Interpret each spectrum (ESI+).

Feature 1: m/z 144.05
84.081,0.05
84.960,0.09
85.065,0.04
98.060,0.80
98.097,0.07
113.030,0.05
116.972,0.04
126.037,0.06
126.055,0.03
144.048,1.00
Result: Fragments with one fitting formula: 98.060 C5H8NO+, 84.081 C5H10N+. Retention time: 53 s.

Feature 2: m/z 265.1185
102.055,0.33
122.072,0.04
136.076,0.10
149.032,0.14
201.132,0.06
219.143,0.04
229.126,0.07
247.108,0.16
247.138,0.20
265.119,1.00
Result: Fragments with one fitting formula: 136.076 C8H10NO+, 102.055 C4H8NO2+. Retention time: 54 s.

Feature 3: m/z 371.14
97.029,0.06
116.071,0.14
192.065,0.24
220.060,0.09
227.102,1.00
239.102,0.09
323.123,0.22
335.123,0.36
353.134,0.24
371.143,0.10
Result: Fragments with one fitting formula: 116.071 C5H10NO2+, 97.029 C5H5O2+. Retention time: 51 s.

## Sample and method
Source: Homo sapiens
Instrument: Q Exactive
Sample metadata: material: feces; method: Q Exactive
Data set: AMG SeedGrant
